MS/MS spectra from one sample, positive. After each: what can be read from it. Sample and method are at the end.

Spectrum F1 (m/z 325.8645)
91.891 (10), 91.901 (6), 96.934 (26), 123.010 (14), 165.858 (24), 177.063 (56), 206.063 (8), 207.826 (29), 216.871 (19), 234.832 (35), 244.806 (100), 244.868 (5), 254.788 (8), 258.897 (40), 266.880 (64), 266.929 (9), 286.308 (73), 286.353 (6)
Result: Likely inorganic or metal-containing ion. RT 1437 s.

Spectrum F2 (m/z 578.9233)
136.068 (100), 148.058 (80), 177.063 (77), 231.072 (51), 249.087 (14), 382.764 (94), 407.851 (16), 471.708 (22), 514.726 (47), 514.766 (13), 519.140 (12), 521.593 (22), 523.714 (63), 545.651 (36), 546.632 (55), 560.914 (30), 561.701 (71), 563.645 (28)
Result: Likely inorganic or metal-containing ion. RT 1410 s.

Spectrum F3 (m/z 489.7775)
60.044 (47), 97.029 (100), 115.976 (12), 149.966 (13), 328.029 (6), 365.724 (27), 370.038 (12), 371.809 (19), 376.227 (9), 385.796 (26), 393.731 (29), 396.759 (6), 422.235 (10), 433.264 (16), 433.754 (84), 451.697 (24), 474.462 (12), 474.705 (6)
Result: No annotation. RT 1399 s.

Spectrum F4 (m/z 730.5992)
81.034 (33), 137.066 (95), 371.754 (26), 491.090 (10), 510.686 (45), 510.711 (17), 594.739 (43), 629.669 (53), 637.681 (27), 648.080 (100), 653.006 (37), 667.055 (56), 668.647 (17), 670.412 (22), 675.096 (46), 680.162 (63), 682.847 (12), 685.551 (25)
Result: Not annotated. RT 1429 s.

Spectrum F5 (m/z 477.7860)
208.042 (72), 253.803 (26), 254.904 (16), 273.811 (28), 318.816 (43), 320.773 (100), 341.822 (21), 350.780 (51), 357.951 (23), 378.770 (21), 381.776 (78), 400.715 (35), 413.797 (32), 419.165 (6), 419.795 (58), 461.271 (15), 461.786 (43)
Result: Likely inorganic or metal-containing ion. RT 1429 s.

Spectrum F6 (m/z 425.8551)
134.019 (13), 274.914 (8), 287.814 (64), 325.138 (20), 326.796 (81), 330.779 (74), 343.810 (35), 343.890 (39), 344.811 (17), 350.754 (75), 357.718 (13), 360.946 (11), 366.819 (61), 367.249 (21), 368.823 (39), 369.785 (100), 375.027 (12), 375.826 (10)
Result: Likely inorganic or metal-containing ion. RT 1429 s.

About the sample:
Species: Homo sapiens
MS platform: 6540 Q-TOF LC/MS
Preparation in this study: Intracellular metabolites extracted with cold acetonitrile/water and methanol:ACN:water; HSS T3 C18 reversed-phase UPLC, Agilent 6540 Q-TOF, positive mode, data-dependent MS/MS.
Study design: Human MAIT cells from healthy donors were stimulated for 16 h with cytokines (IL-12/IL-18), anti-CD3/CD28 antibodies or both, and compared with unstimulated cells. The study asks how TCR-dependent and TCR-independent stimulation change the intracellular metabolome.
Time: 16 h
Treatment: unstimulated control
Material: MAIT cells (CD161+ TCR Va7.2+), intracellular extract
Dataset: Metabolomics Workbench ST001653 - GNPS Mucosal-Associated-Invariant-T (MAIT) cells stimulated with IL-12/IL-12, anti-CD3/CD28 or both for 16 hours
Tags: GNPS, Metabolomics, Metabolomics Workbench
